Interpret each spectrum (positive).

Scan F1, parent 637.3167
m/z 74.060: 4 C3H8NO+
m/z 91.054: 6 C7H7+ benzyl/tropylium
m/z 98.006: 100 C4H4NS+
m/z 100.076: 29 C5H10NO+ methylene-morpholinium
m/z 101.071: 7 C4H9N2O+
m/z 117.070: 5 C9H9+
m/z 127.050: 12 C5H7N2O2+
m/z 131.086: 6 C10H11+
m/z 141.066: 8 C6H9N2O2+
m/z 160.112: 3
m/z 197.092: 5 C9H13N2O3+
m/z 214.119: 6 C9H16N3O3+
m/z 228.134: 11 C10H18N3O3+
m/z 250.159: 4
m/z 252.174: 5
m/z 332.146: 4
m/z 349.174: 5 C22H25N2S+
m/z 361.191: 3
m/z 448.259: 3
m/z 545.259: 3
m/z 606.274: 13 C32H40N5O5S+
m/z 637.317: 5 C33H45N6O5S+ precursor
Result: [M+H]+ of C33H44N6O5S, probably CNC(=O)NC(CCN1CCOCC1)C(=O)NC(CCC(Cc1ccccc1)NC(=O)OCc1cncs1)Cc1ccccc1. Class: Carboxylic acids and derivatives. Retention time: 4.2 min.
Possible structures for C33H44N6O5S [M+H]+ (probability): CNC(=O)NC(CCN1CCOCC1)C(=O)NC(CCC(Cc1ccccc1)NC(=O)OCc1cncs1)Cc1ccccc1 (74%); something else (26%)

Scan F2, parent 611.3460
m/z 56.050: 3
m/z 70.065: 14 C4H8N+
m/z 72.081: 18 C4H10N+
m/z 74.060: 6 C3H8NO+
m/z 84.044: 8 C4H6NO+
m/z 84.081: 20 C5H10N+
m/z 86.096: 33 C5H12N+
m/z 102.055: 6 C4H8NO2+
m/z 110.071: 7 C5H8N3+
m/z 120.081: 11 C8H10N+
m/z 124.076: 9 C7H10NO+
m/z 129.102: 18 C6H13N2O+
m/z 136.076: 6 C8H10NO+
m/z 164.071: 2
m/z 168.081: 3
m/z 180.102: 100 C10H14NO2+
m/z 181.105: 9
m/z 302.159: 8 C14H24NO6+
m/z 303.170: 40 C17H23N2O3+
m/z 304.174: 8
m/z 319.165: 3
Result: Best ion formula, uncertain: C33H47N4O7+. A better scan would help confirm this. Retention time: 4.2 min.

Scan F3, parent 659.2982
m/z 70.065: 23 C4H8N+
m/z 72.081: 21 C4H10N+
m/z 84.045: 9 C4H6NO+
m/z 84.081: 23 C5H10N+
m/z 86.096: 49 C5H12N+
m/z 89.060: 19
m/z 101.071: 4
m/z 102.055: 4 C4H8NO2+
m/z 110.071: 9 C5H8N3+
m/z 120.081: 19 C8H10N+
m/z 129.102: 15 C6H13N2O+
m/z 133.086: 11
m/z 136.075: 11 C8H10NO+
m/z 442.155: 11
m/z 487.266: 13
m/z 558.290: 9
m/z 602.277: 100
m/z 602.374: 4
m/z 603.283: 16
m/z 628.257: 21 C32H39N5NaO5S+
m/z 629.254: 4
m/z 659.299: 89 C33H44N6NaO5S+ precursor
Result: [M+Na]+ of C33H44N6O5S; best candidate, uncertain: CNC(=O)NC(CCN1CCOCC1)C(=O)NC(CCC(Cc1ccccc1)NC(=O)OCc1cncs1)Cc1ccccc1. Class: Carboxylic acids and derivatives. This ion alone may not settle the call. Retention time: 4.2 min.

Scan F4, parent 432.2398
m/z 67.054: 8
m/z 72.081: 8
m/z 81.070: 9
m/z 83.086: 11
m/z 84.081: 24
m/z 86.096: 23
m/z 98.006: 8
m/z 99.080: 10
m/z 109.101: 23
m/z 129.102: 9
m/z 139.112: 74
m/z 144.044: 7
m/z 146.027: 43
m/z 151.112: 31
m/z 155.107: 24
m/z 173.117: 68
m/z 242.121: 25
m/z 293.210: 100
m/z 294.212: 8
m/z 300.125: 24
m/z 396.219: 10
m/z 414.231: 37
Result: Formula candidates: C21H38NO6S+, score 0.67. Top candidate: [M+H]+ of C21H37NO6S. Assuming C21H38NO6S+: fragments: 414.231 C21H36NO5S+, 396.219 C21H34NO4S+, 300.125 C14H22NO4S+, 293.210 C18H29O3+, 242.121 C12H20NO2S+, 173.117 C9H17O3+, 155.107 C9H15O2+, 151.112 C10H15O+, 146.027 C5H8NO2S+, 144.044 C9H6NO+, 139.112 C9H15O+, 109.101 C8H13+, 99.080 C6H11O+, 98.006 C4H4NS+, 86.096 C5H12N+, 84.081 C5H10N+, 83.086 C6H11+, 81.070 C6H9+, 72.081 C4H10N+, 67.054 C5H7+. Retention time: 4.2 min.

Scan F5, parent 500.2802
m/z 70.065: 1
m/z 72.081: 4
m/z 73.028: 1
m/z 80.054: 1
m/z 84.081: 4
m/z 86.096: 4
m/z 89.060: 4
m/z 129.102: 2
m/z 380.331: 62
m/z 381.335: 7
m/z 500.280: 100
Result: Small ions: 89.060 C4H9O2+, 86.096 C5H12N+, 84.081 C5H10N+, 72.081 C4H10N+. Retention time: 4.2 min.

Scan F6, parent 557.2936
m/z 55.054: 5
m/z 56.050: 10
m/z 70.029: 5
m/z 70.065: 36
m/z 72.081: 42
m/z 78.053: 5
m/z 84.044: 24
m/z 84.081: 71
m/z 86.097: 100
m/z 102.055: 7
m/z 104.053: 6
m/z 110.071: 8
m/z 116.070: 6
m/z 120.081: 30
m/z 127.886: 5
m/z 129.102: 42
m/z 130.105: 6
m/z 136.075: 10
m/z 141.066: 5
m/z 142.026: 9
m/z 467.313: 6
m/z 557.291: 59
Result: Small ions: 141.066 C6H9N2O2+, 129.102 C6H13N2O+, 120.081 C8H10N+, 116.070 C5H10NO2+, 110.071 C5H8N3+, 102.055 C4H8NO2+, 86.097 C5H12N+, 84.081 C5H10N+, 84.044 C4H6NO+, 72.081 C4H10N+, 70.065 C4H8N+, 56.050 C3H6N+. Retention time: 4.2 min.

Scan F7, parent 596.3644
m/z 73.065: 2
m/z 86.096: 2
m/z 87.044: 14 C4H7O2+
m/z 89.060: 77 C4H9O2+
m/z 91.054: 4
m/z 93.070: 18 C7H9+
m/z 95.049: 4
m/z 103.054: 2
m/z 107.070: 2
m/z 119.049: 3
m/z 121.065: 100 C8H9O+
m/z 122.068: 4
m/z 131.070: 4 C6H11O3+
m/z 133.086: 45 C6H13O3+
m/z 147.080: 7 C10H11O+
m/z 149.096: 2
m/z 165.091: 39 C10H13O2+
m/z 166.095: 2
m/z 177.112: 10 C8H17O4+
m/z 209.117: 11 C12H17O3+
m/z 447.347: 3
Result: [M+NH4]+ of C28H50O12, probably OCCOCCOCCOCCOCCOCCOCCOCCOCCOCCOCCOc1ccccc1. Class: Phenol ethers. Retention time: 4.3 min.
Possible structures for C28H50O12 [M+NH4]+ (probability): OCCOCCOCCOCCOCCOCCOCCOCCOCCOCCOCCOc1ccccc1 (77%); something else (23%)

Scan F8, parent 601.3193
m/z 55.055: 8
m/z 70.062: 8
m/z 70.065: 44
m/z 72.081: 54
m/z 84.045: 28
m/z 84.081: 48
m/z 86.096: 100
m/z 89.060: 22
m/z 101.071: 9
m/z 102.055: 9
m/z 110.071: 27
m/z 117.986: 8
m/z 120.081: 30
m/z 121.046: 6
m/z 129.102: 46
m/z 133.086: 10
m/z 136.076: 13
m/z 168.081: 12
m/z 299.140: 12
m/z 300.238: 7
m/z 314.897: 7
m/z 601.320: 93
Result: Small ions: 136.076 C8H10NO+, 133.086 C6H13O3+, 129.102 C6H13N2O+, 120.081 C8H10N+, 110.071 C5H8N3+, 102.055 C4H8NO2+, 101.071 C4H9N2O+, 89.060 C4H9O2+, 86.096 C5H12N+, 84.081 C5H10N+, 84.045 C4H6NO+, 72.081 C4H10N+, 70.065 C4H8N+, 55.055 C4H7+. Retention time: 4.3 min.

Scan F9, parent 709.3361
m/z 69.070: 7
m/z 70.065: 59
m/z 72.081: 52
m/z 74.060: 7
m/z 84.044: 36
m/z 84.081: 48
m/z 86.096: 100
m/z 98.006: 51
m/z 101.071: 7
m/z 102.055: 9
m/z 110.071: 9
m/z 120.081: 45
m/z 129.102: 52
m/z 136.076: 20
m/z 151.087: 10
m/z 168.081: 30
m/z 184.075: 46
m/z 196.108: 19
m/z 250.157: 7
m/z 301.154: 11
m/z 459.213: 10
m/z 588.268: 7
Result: Small ions: 151.087 C8H11N2O+, 136.076 C8H10NO+, 129.102 C6H13N2O+, 120.081 C8H10N+, 110.071 C5H8N3+, 102.055 C4H8NO2+, 101.071 C4H9N2O+, 86.096 C5H12N+, 84.081 C5H10N+, 84.044 C4H6NO+, 74.060 C3H8NO+, 72.081 C4H10N+, 70.065 C4H8N+, 69.070 C5H9+. Retention time: 4.3 min.

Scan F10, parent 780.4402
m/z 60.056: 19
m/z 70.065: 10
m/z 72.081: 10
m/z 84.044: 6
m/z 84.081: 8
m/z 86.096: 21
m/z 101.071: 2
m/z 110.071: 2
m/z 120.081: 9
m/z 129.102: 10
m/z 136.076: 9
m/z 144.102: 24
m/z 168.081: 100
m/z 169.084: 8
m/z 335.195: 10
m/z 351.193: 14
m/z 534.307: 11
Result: Small ions: 144.102 C7H14NO2+, 136.076 C8H10NO+, 129.102 C6H13N2O+, 120.081 C8H10N+, 86.096 C5H12N+, 84.081 C5H10N+, 84.044 C4H6NO+, 72.081 C4H10N+, 70.065 C4H8N+. Retention time: 4.3 min.

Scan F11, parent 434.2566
m/z 67.055: 23 C5H7+
m/z 81.070: 35 C6H9+
m/z 93.070: 14 C7H9+
m/z 95.086: 14 C7H11+
m/z 98.006: 14 C4H4NS+
m/z 107.085: 11 C8H11+
m/z 109.101: 21 C8H13+
m/z 121.101: 12 C9H13+
m/z 122.027: 12 C3H8NO2S+
m/z 123.117: 16 C9H15+
m/z 135.117: 12 C10H15+
m/z 149.133: 12 C11H17+
m/z 151.112: 12 C10H15O+
m/z 155.107: 12 C9H15O2+
m/z 173.117: 31 C9H17O3+
m/z 195.138: 14 C12H19O2+
m/z 277.216: 61 C18H29O2+
m/z 295.226: 100 C18H31O3+
m/z 296.229: 11
m/z 398.236: 19 C21H36NO4S+
m/z 416.246: 24 C21H38NO5S+
m/z 434.257: 13 C21H40NO6S+ precursor
Result: Ion C21H40NO6S+, likely [M+H]+ of C21H39NO6S; structure open. Retention time: 4.3 min.

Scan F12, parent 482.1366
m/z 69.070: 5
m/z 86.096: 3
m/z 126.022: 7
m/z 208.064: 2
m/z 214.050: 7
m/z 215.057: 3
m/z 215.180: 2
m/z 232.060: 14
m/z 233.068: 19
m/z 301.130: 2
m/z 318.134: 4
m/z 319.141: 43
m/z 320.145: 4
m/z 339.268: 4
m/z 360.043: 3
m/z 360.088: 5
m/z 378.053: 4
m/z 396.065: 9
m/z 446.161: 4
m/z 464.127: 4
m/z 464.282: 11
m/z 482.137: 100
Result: Neutral losses: H2O to 464.127. Small ions: 86.096 C5H12N+, 69.070 C5H9+. Formula candidates: C21H22F2N3O8+, score 0.18; C24H24N3O6S+, score 0.13. Retention time: 4.3 min.

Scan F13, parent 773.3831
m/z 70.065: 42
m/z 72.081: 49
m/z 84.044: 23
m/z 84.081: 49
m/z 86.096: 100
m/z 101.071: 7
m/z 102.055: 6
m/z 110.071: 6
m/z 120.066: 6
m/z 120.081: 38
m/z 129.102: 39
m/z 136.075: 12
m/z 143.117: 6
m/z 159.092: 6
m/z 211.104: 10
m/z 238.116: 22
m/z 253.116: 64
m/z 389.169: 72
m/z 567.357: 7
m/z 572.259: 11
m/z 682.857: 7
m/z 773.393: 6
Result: Small ions: 159.092 C10H11N2+, 129.102 C6H13N2O+, 120.081 C8H10N+, 120.066 C4H10NO3+, 110.071 C5H8N3+, 102.055 C4H8NO2+, 101.071 C4H9N2O+, 86.096 C5H12N+, 84.081 C5H10N+, 84.044 C4H6NO+, 72.081 C4H10N+, 70.065 C4H8N+. Retention time: 4.3 min.

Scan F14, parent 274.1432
m/z 69.070: 5 C5H9+
m/z 84.081: 4 C5H10N+
m/z 86.096: 19 C5H12N+
m/z 112.076: 11 C6H10NO+
m/z 115.054: 3
m/z 123.044: 12 C7H7O2+
m/z 128.107: 2
m/z 133.065: 4 C9H9O+
m/z 143.049: 4
m/z 147.044: 10 C9H7O2+
m/z 151.099: 2
m/z 152.107: 10 C9H14NO+
m/z 161.060: 11 C10H9O2+
m/z 171.044: 7 C11H7O2+
m/z 179.143: 2
m/z 189.055: 94 C11H9O3+
m/z 190.058: 4
m/z 197.154: 3
m/z 274.143: 100 C16H20NO3+ precursor
Result: [M+H]+ of C16H19NO3; best candidate, uncertain: O=C(C=CC=Cc1ccc(O)c(O)c1)N1CCCCC1. Class: Piperidines. Retention time: 4.4 min.
Possible structures for C16H19NO3 [M+H]+ (probability): O=C(C=CC=Cc1ccc(O)c(O)c1)N1CCCCC1 (66%); something else (34%)

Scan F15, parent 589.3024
m/z 121.089: 2
m/z 211.123: 3
m/z 297.122: 3
m/z 299.138: 12 C17H19N2O3+
m/z 301.154: 7 C17H21N2O3+
m/z 333.183: 21 C21H23N3O+•
m/z 346.191: 39 C22H24N3O+
m/z 347.194: 5
m/z 348.207: 41 C22H26N3O+
m/z 349.210: 4
m/z 392.197: 14 C23H26N3O3+
m/z 404.195: 2
m/z 405.204: 10
m/z 406.212: 24 C24H28N3O3+
m/z 407.216: 3
m/z 421.236: 18
m/z 422.241: 2
m/z 447.215: 7
m/z 464.218: 100 C26H30N3O5+
m/z 465.225: 55 C26H31N3O5+•
m/z 466.231: 13
m/z 589.302: 30 C33H41N4O6+ precursor
Result: Ion C33H41N4O6+, likely [M+H]+ of C33H40N4O6; structure open. Class: Tetrapyrroles and derivatives. Retention time: 4.4 min.
Possible structures for C33H40N4O6 [M+H]+ (probability): CC=C1C(=CC2=NC(=Cc3[nH]c(CC4NC(=O)C(CC)=C4C)c(C)c3CCC(=O)O)C(CCC(=O)O)=C2C)NC(=O)C1C (in silico) (10%); something else (90%)

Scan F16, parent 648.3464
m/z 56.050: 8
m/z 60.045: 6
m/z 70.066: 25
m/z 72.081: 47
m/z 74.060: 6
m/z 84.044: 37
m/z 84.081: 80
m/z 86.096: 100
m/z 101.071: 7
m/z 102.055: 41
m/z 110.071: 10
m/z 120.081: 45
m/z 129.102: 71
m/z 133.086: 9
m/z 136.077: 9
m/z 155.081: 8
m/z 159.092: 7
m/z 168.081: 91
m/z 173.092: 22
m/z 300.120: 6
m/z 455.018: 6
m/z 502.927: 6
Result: Small ions: 173.092 C7H13N2O3+, 129.102 C6H13N2O+, 120.081 C8H10N+, 110.071 C5H8N3+, 102.055 C4H8NO2+, 101.071 C4H9N2O+, 86.096 C5H12N+, 84.081 C5H10N+, 84.044 C4H6NO+, 74.060 C3H8NO+, 72.081 C4H10N+, 70.066 C4H8N+, 60.045 C2H6NO+, 56.050 C3H6N+. Retention time: 4.4 min.

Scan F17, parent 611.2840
m/z 70.065: 35 C4H8N+
m/z 72.081: 46 C4H10N+
m/z 84.044: 14 C4H6NO+
m/z 84.081: 53 C5H10N+
m/z 86.097: 89 C5H12N+
m/z 89.060: 9
m/z 110.071: 27 C5H8N3+
m/z 120.081: 43 C8H10N+
m/z 129.102: 45 C6H13N2O+
m/z 136.075: 12 C8H10NO+
m/z 146.057: 10 C7H9NNaO+
m/z 202.083: 24 C10H13NNaO2+
m/z 277.131: 13 C16H18N2NaO+
m/z 278.138: 38 C15H20NO4+
m/z 279.146: 26
m/z 311.137: 28 C16H20N2NaO3+
m/z 313.152: 11
m/z 323.135: 25 C14H19N4O5+
m/z 370.190: 50
m/z 399.228: 26
m/z 428.192: 41 C21H29N2NaO6+•
m/z 611.282: 100 C33H40N4NaO6+ precursor
Result: Ion C33H40N4NaO6+, likely [M+Na]+ of C33H40N4O6; structure open. Class: Tetrapyrroles and derivatives. A better scan would help confirm this. Retention time: 4.4 min.

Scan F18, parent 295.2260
m/z 55.055: 5 C4H7+
m/z 67.055: 13 C5H7+
m/z 71.086: 17 C5H11+
m/z 79.054: 4 C6H7+
m/z 81.070: 15 C6H9+
m/z 83.086: 4 C6H11+
m/z 93.070: 11 C7H9+
m/z 95.085: 15 C7H11+
m/z 97.101: 9 C7H13+
m/z 99.080: 12 C6H11O+
m/z 107.086: 10 C8H11+
m/z 109.101: 8 C8H13+
m/z 125.096: 12 C8H13O+
m/z 135.117: 8 C10H15+
m/z 140.038: 100
m/z 141.040: 9
m/z 142.033: 9
m/z 151.112: 13 C10H15O+
m/z 246.138: 5
m/z 259.205: 4 C18H27O+
m/z 277.217: 36 C18H29O2+
m/z 295.227: 11 C18H31O3+ precursor
Result: The ion is C18H31O3+. Retention time: 4.4 min.

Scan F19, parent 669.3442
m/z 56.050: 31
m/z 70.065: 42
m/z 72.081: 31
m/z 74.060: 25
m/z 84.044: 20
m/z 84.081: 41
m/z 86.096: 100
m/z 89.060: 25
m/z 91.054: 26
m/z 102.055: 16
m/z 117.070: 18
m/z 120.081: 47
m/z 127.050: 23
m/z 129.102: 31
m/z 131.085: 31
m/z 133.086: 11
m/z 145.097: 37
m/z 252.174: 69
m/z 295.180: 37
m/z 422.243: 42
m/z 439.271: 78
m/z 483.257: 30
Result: Small ions: 145.097 C6H13N2O2+, 133.086 C6H13O3+, 131.085 C10H11+, 129.102 C6H13N2O+, 127.050 C5H7N2O2+, 120.081 C8H10N+, 117.070 C9H9+, 102.055 C4H8NO2+, 91.054 C7H7+, 89.060 C4H9O2+, 86.096 C5H12N+, 84.081 C5H10N+, 84.044 C4H6NO+, 74.060 C3H8NO+, 72.081 C4H10N+, 70.065 C4H8N+, 56.050 C3H6N+. Retention time: 4.4 min.

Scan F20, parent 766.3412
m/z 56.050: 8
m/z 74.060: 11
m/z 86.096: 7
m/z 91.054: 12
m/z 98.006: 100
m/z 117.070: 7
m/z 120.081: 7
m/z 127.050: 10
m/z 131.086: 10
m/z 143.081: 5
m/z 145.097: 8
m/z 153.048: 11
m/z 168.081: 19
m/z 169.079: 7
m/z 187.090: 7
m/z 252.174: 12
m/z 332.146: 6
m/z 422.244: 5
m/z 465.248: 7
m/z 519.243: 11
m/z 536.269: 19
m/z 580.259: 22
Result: Small ions: 145.097 C6H13N2O2+, 143.081 C6H11N2O2+, 131.086 C10H11+, 127.050 C5H7N2O2+, 120.081 C8H10N+, 117.070 C9H9+, 91.054 C7H7+, 86.096 C5H12N+, 74.060 C3H8NO+, 56.050 C3H6N+. Retention time: 4.4 min.

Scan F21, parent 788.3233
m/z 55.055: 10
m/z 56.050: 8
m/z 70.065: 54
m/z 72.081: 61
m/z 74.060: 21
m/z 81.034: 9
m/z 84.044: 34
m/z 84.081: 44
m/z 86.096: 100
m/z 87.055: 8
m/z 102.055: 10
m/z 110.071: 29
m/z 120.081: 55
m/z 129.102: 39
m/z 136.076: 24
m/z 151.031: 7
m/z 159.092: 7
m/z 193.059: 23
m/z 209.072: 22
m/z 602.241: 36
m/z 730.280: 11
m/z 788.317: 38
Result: Small ions: 159.092 C10H11N2+, 136.076 C8H10NO+, 129.102 C6H13N2O+, 120.081 C8H10N+, 110.071 C5H8N3+, 102.055 C4H8NO2+, 87.055 C3H7N2O+, 86.096 C5H12N+, 84.081 C5H10N+, 84.044 C4H6NO+, 81.034 C5H5O+, 74.060 C3H8NO+, 72.081 C4H10N+, 70.065 C4H8N+, 56.050 C3H6N+, 55.055 C4H7+. Retention time: 4.4 min.

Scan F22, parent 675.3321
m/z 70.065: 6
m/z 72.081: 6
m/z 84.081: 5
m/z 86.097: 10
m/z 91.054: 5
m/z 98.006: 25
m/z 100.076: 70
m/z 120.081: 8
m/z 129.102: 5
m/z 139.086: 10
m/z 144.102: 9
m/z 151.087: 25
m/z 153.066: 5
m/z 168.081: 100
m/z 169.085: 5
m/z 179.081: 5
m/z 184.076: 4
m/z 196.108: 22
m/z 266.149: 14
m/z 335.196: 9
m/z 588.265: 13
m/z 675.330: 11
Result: Small ions: 151.087 C8H11N2O+, 144.102 C7H14NO2+, 139.086 C7H11N2O+, 129.102 C6H13N2O+, 120.081 C8H10N+, 100.076 C5H10NO+, 86.097 C5H12N+, 84.081 C5H10N+, 72.081 C4H10N+, 70.065 C4H8N+. Retention time: 4.5 min.

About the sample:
Species: Homo sapiens
MS platform: Q Exactive
Treatment: stored in buffer
Material: stool
Method: C18 RP UHPLC positive, Q Exactive
Title: Neurogerm Core buffer-stored samples.
Accession: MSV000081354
